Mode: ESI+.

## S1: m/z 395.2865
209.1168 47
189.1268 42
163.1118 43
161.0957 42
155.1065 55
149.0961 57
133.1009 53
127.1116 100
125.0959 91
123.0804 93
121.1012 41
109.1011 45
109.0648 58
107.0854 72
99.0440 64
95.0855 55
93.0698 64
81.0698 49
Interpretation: Fragments with one fitting formula: 163.1118 C11H15O+, 155.1065 C9H15O2+, 149.0961 C10H13O+, 133.1009 C10H13+, 127.1116 C8H15O+, 123.0804 C8H11O+, 121.1012 C9H13+, 109.1011 C8H13+, 109.0648 C7H9O+, 107.0854 C8H11+, 99.0440 C5H7O2+, 95.0855 C7H11+, 93.0698 C7H9+, 81.0698 C6H9+. No formula scored well. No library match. tR 4.2 min.

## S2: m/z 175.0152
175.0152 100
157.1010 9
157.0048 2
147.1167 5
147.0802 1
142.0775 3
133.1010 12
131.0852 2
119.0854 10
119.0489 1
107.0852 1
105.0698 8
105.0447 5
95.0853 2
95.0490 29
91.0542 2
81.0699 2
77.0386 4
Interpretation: Ion formula probably C6H8O4P+. This spectrum alone may not be enough to confirm it. tR 4.1 min.

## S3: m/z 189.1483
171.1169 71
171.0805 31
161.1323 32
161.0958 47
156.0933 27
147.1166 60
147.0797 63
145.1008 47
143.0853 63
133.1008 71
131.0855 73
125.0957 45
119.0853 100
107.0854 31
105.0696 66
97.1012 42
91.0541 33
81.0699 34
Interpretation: Likely formula C10H20O3 ([M+H]+, ion C10H21O3+). tR 4.0 min.

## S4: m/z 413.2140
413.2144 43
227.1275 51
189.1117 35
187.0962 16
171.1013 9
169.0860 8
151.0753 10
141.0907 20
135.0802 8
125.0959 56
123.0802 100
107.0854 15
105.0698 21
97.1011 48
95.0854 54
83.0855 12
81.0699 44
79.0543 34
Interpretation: Ion formula probably C19H34NaO8+. This ion alone may not settle the call. tR 4.1 min.
Assigned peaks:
413.2144 = C19H34NaO8+ (precursor)
227.1275 = C12H19O4+
189.1117 = C9H17O4+
187.0962 = C9H15O4+
171.1013 = C9H15O3+
169.0860 = C9H13O3+
151.0753 = C9H11O2+
141.0907 = C8H13O2+
123.0802 = C8H11O+
107.0854 = C8H11+
105.0698 = C8H9+
97.1011 = C7H13+
95.0854 = C7H11+
83.0855 = C6H11+
81.0699 = C6H9+
79.0543 = C6H7+

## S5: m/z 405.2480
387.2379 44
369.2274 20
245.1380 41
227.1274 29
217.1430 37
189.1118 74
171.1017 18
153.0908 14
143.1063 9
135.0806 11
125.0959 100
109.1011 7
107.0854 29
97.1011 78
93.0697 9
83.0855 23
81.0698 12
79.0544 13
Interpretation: Ion formula probably C20H37O8+. tR 4.1 min.
Assigned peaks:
387.2379 = C20H35O7+ loss of H2O
369.2274 = C20H33O6+ loss of 2 H2O
245.1380 = C12H21O5+
227.1274 = C12H19O4+
217.1430 = C11H21O4+
189.1118 = C9H17O4+
171.1017 = C9H15O3+
153.0908 = C9H13O2+
143.1063 = C8H15O2+
109.1011 = C8H13+
107.0854 = C8H11+
97.1011 = C7H13+
93.0697 = C7H9+
83.0855 = C6H11+
81.0698 = C6H9+
79.0544 = C6H7+

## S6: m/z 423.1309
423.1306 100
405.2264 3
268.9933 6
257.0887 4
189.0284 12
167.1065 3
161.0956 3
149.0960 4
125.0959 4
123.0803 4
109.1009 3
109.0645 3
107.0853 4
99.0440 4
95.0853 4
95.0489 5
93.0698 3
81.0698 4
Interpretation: Likely formula C15H30O8P2 ([M+Na]+, ion C15H30NaO8P2+). This ion alone may not settle the call. tR 4.0 min.
Assigned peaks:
423.1306 = C15H30NaO8P2+ (precursor)
189.0284 = C5H11NaO4P+
167.1065 = C10H15O2+
161.0956 = C11H13O+
149.0960 = C10H13O+
123.0803 = C8H11O+
109.1009 = C8H13+
109.0645 = C7H9O+
107.0853 = C8H11+
99.0440 = C5H7O2+
95.0853 = C7H11+
95.0489 = C6H7O+
93.0698 = C7H9+
81.0698 = C6H9+

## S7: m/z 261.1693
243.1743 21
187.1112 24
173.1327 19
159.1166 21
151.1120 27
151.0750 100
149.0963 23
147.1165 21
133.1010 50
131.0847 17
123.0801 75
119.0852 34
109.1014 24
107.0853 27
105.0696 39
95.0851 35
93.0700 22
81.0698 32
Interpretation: Likely formula C13H24O5 ([M+H]+, ion C13H25O5+). Class: Fatty Acyls. This scan alone may not settle the call. tR 4.1 min.
Ranked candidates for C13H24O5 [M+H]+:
CCOC(=O)CCCCC(O)CCC(=O)OCC (in silico) 11%
none of these 89%
Assigned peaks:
159.1166 = C12H15+
151.1120 = C10H15O+
149.0963 = C10H13O+
147.1165 = C11H15+
133.1010 = C10H13+
131.0847 = C10H11+
123.0801 = C8H11O+
119.0852 = C9H11+
109.1014 = C8H13+
107.0853 = C8H11+
105.0696 = C8H9+
95.0851 = C7H11+
93.0700 = C7H9+
81.0698 = C6H9+

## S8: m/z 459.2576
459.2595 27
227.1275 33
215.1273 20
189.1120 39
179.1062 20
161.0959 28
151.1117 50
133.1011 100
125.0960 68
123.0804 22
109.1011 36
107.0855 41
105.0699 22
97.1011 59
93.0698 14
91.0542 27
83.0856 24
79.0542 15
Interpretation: Ion formula probably C23H39O9+. tR 4.2 min.
Assigned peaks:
459.2595 = C23H39O9+ (precursor)
227.1275 = C12H19O4+
215.1273 = C11H19O4+
189.1120 = C9H17O4+
179.1062 = C11H15O2+
161.0959 = C11H13O+
151.1117 = C10H15O+
133.1011 = C10H13+
123.0804 = C8H11O+
109.1011 = C8H13+
107.0855 = C8H11+
105.0699 = C8H9+
97.1011 = C7H13+
93.0698 = C7H9+
91.0542 = C7H7+
83.0856 = C6H11+
79.0542 = C6H7+

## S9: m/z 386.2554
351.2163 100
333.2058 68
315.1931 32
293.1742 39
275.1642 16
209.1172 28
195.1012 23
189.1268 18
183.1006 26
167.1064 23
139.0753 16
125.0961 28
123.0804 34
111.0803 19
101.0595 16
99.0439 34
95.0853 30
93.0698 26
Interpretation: Ion formula probably C20H36NO6+. tR 4.0 min.
Assigned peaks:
351.2163 = C20H31O5+ loss of H2O + NH3
333.2058 = C20H29O4+ loss of 2 H2O + NH3
293.1742 = C17H25O4+ loss of C3H11NO2
275.1642 = C17H23O3+
209.1172 = C12H17O3+
195.1012 = C11H15O3+
189.1268 = C13H17O+
183.1006 = C10H15O3+
167.1064 = C10H15O2+
139.0753 = C8H11O2+
123.0804 = C8H11O+
111.0803 = C7H11O+
101.0595 = C5H9O2+
99.0439 = C5H7O2+
95.0853 = C7H11+
93.0698 = C7H9+

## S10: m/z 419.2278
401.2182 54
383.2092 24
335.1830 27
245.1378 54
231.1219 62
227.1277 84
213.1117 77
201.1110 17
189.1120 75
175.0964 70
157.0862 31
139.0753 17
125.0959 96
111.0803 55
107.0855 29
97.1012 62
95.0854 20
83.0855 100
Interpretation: Ion formula probably C20H35O9+. tR 4.1 min.
Assigned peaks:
401.2182 = C20H33O8+ loss of H2O
245.1378 = C12H21O5+
231.1219 = C11H19O5+
227.1277 = C12H19O4+
213.1117 = C11H17O4+
201.1110 = C10H17O4+
189.1120 = C9H17O4+
175.0964 = C8H15O4+
157.0862 = C8H13O3+
139.0753 = C8H11O2+
111.0803 = C7H11O+
107.0855 = C8H11+
97.1012 = C7H13+
95.0854 = C7H11+
83.0855 = C6H11+

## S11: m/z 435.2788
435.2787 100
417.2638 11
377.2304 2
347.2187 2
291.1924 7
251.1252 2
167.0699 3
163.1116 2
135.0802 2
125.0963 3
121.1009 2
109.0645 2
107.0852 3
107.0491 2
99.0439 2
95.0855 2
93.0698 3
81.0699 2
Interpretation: Fragments with one fitting formula: 163.1116 C11H15O+, 121.1009 C9H13+, 109.0645 C7H9O+, 107.0852 C8H11+, 107.0491 C7H7O+, 99.0439 C5H7O2+, 95.0855 C7H11+, 93.0698 C7H9+, 81.0699 C6H9+. No formula scored well. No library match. tR 4.2 min.

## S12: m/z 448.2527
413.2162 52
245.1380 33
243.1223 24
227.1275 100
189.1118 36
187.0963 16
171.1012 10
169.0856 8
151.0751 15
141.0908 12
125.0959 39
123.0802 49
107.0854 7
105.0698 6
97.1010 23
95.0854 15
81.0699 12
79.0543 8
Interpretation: Ion formula probably C21H38NO9+. tR 4.1 min.
Assigned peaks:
413.2162 = C21H33O8+ loss of H2O + NH3
245.1380 = C12H21O5+
243.1223 = C12H19O5+
227.1275 = C12H19O4+
189.1118 = C9H17O4+
187.0963 = C9H15O4+
171.1012 = C9H15O3+
169.0856 = C9H13O3+
151.0751 = C9H11O2+
141.0908 = C8H13O2+
123.0802 = C8H11O+
107.0854 = C8H11+
105.0698 = C8H9+
97.1010 = C7H13+
95.0854 = C7H11+
81.0699 = C6H9+
79.0543 = C6H7+

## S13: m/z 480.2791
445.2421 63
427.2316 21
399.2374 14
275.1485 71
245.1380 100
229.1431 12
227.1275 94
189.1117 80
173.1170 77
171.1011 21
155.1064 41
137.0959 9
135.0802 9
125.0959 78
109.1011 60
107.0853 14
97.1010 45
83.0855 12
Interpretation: Ion formula probably C22H42NO10+. tR 4.1 min.
Assigned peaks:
445.2421 = C22H37O9+ loss of H2O + NH3
427.2316 = C22H35O8+ loss of 2 H2O + NH3
399.2374 = C21H35O7+ loss of CH7NO3
275.1485 = C13H23O6+
245.1380 = C12H21O5+
229.1431 = C12H21O4+
227.1275 = C12H19O4+
189.1117 = C9H17O4+
173.1170 = C9H17O3+
171.1011 = C9H15O3+
155.1064 = C9H15O2+
137.0959 = C9H13O+
109.1011 = C8H13+
107.0853 = C8H11+
97.1010 = C7H13+
83.0855 = C6H11+

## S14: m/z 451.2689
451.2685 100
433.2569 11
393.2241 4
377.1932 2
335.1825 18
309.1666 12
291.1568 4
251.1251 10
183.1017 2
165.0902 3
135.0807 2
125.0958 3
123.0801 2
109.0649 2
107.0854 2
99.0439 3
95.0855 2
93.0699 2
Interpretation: Fragments with one fitting formula: 123.0801 C8H11O+, 109.0649 C7H9O+, 107.0854 C8H11+, 99.0439 C5H7O2+, 95.0855 C7H11+, 93.0699 C7H9+. No formula scored well. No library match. tR 4.1 min.

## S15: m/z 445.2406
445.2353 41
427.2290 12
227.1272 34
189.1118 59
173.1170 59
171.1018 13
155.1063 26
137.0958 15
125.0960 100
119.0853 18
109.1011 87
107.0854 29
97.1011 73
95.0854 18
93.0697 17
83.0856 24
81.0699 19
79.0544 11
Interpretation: Likely formula C22H36O9 ([M+H]+, ion C22H37O9+). tR 4.1 min.
Assigned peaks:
227.1272 = C12H19O4+
189.1118 = C9H17O4+
173.1170 = C9H17O3+
171.1018 = C9H15O3+
155.1063 = C9H15O2+
137.0958 = C9H13O+
119.0853 = C9H11+
109.1011 = C8H13+
107.0854 = C8H11+
97.1011 = C7H13+
95.0854 = C7H11+
93.0697 = C7H9+
83.0856 = C6H11+
81.0699 = C6H9+
79.0544 = C6H7+

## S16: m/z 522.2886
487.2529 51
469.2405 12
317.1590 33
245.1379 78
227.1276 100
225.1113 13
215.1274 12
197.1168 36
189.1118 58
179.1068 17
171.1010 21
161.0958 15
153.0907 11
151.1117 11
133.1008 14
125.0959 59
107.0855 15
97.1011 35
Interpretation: Ion formula probably C24H44NO11+. tR 4.1 min.
Assigned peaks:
487.2529 = C24H39O10+ loss of H2O + NH3
469.2405 = C24H37O9+ loss of 2 H2O + NH3
317.1590 = C15H25O7+
245.1379 = C12H21O5+
227.1276 = C12H19O4+
225.1113 = C12H17O4+
215.1274 = C11H19O4+
197.1168 = C11H17O3+
189.1118 = C9H17O4+
179.1068 = C11H15O2+
171.1010 = C9H15O3+
161.0958 = C11H13O+
153.0907 = C9H13O2+
151.1117 = C10H15O+
133.1008 = C10H13+
107.0855 = C8H11+
97.1011 = C7H13+

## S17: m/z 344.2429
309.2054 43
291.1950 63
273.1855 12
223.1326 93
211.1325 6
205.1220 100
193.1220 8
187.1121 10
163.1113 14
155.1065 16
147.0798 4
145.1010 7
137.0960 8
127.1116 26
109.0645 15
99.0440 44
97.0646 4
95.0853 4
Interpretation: Likely formula C18H30O5 ([M+NH4]+, ion C18H34NO5+). tR 4.0 min.
Assigned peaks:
309.2054 = C18H29O4+ loss of H2O + NH3
291.1950 = C18H27O3+ loss of 2 H2O + NH3
273.1855 = C18H25O2+ loss of H9NO3
211.1325 = C12H19O3+
187.1121 = C13H15O+
163.1113 = C11H15O+
155.1065 = C9H15O2+
147.0798 = C10H11O+
145.1010 = C11H13+
137.0960 = C9H13O+
127.1116 = C8H15O+
109.0645 = C7H9O+
99.0440 = C5H7O2+
95.0853 = C7H11+

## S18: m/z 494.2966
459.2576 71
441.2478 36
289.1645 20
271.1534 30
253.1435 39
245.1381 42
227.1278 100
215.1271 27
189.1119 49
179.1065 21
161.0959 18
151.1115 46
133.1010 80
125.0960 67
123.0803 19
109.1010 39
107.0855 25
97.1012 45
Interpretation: Ion formula probably C23H44NO10+. tR 4.2 min.
Assigned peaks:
459.2576 = C23H39O9+ loss of H2O + NH3
441.2478 = C23H37O8+ loss of 2 H2O + NH3
289.1645 = C14H25O6+
271.1534 = C14H23O5+
253.1435 = C14H21O4+
245.1381 = C12H21O5+
227.1278 = C12H19O4+
215.1271 = C11H19O4+
189.1119 = C9H17O4+
179.1065 = C11H15O2+
161.0959 = C11H13O+
151.1115 = C10H15O+
133.1010 = C10H13+
123.0803 = C8H11O+
109.1010 = C8H13+
107.0855 = C8H11+
97.1012 = C7H13+

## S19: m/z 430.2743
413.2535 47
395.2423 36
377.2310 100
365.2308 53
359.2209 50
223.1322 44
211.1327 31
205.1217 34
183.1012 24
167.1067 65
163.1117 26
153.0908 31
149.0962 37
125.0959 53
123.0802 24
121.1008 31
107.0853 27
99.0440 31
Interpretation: Fragments with one fitting formula: 163.1117 C11H15O+, 149.0962 C10H13O+, 123.0802 C8H11O+, 121.1008 C9H13+, 107.0853 C8H11+, 99.0440 C5H7O2+. No formula scored well. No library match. tR 4.0 min.

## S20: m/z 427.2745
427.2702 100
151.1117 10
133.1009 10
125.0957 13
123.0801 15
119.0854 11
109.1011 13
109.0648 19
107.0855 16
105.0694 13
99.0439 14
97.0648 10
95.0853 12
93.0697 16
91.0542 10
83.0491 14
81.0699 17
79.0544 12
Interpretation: Fragments with one fitting formula: 151.1117 C10H15O+, 133.1009 C10H13+, 123.0801 C8H11O+, 119.0854 C9H11+, 109.1011 C8H13+, 109.0648 C7H9O+, 107.0855 C8H11+, 105.0694 C8H9+, 99.0439 C5H7O2+, 97.0648 C6H9O+, 95.0853 C7H11+, 93.0697 C7H9+, 91.0542 C7H7+, 83.0491 C5H7O+, 81.0699 C6H9+, 79.0544 C6H7+. Possible markers: 91.0542 (benzyl or tropylium). Candidate ion formulas, none certain: C29H35N2O+ 0.23. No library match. tR 4.0 min.

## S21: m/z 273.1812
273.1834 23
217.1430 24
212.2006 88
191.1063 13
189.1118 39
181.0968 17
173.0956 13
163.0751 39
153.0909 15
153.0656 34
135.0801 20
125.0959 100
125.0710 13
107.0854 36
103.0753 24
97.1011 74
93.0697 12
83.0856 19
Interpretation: Fragments with one fitting formula: 125.0710 C6H9N2O+, 107.0854 C8H11+, 103.0753 C5H11O2+, 97.1011 C7H13+, 93.0697 C7H9+, 83.0856 C6H11+. No formula scored well. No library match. tR 4.1 min.

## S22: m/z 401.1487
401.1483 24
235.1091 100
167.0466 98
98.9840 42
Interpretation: [M+H]+ of C15H30O8P2; a weak lead is CC1(C)COP(=O)(OCC(C)(C)COP2(=O)OCC(C)(C)CO2)OC1 or something close to it. tR 4.0 min.
Ranked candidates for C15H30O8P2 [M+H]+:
CC1(C)COP(=O)(OCC(C)(C)COP2(=O)OCC(C)(C)CO2)OC1 37%
CC1(C)COP(=O)(OCCCCCOP2(=O)OCC(C)(C)CO2)OC1 (in silico) 5%
none of these 58%
Assigned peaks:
401.1483 = C15H31O8P2+ (precursor)
235.1091 = C10H20O4P+
167.0466 = C5H12O4P+
98.9840 = H4O4P+

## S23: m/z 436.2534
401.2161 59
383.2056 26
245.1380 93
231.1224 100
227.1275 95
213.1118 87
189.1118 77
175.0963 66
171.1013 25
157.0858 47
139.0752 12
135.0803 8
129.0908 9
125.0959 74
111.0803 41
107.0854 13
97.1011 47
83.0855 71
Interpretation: Ion formula probably C20H38NO9+. tR 4.1 min.
Assigned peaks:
401.2161 = C20H33O8+ loss of H2O + NH3
383.2056 = C20H31O7+ loss of 2 H2O + NH3
245.1380 = C12H21O5+
231.1224 = C11H19O5+
227.1275 = C12H19O4+
213.1118 = C11H17O4+
189.1118 = C9H17O4+
175.0963 = C8H15O4+
171.1013 = C9H15O3+
157.0858 = C8H13O3+
139.0752 = C8H11O2+
129.0908 = C7H13O2+
111.0803 = C7H11O+
107.0854 = C8H11+
97.1011 = C7H13+
83.0855 = C6H11+

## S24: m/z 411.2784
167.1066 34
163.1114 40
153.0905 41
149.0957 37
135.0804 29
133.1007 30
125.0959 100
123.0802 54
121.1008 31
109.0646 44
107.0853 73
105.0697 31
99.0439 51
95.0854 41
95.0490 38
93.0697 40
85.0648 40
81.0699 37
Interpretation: Fragments with one fitting formula: 163.1114 C11H15O+, 149.0957 C10H13O+, 133.1007 C10H13+, 123.0802 C8H11O+, 121.1008 C9H13+, 109.0646 C7H9O+, 107.0853 C8H11+, 105.0697 C8H9+, 99.0439 C5H7O2+, 95.0854 C7H11+, 95.0490 C6H7O+, 93.0697 C7H9+, 85.0648 C5H9O+, 81.0699 C6H9+. No formula scored well. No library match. tR 4.0 min.

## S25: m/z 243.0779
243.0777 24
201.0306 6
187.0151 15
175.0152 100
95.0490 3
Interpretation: Likely formula C11H15O4P ([M+H]+, ion C11H16O4P+). tR 4.0 min.
Ranked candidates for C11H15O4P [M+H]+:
CC1(C)COP(=O)(Oc2ccccc2)OC1 49%
CC1(C)CCOP(=O)(Oc2ccccc2)O1 8%
CC1CC(C)OP(=O)(Oc2ccccc2)O1 3%
none of these 40%
Assigned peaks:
243.0777 = C11H16O4P+ (precursor)
201.0306 = C8H10O4P+ loss of C3H6
187.0151 = C7H8O4P+ loss of C4H8
175.0152 = C6H8O4P+ loss of C5H8

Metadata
Source given for the study: Homo sapiens
MS platform: Q Exactive
Run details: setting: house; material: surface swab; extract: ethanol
Project: Homechem LCMS data
Keywords: human habitat, house, surfaces, kitchen, bathroom, living room
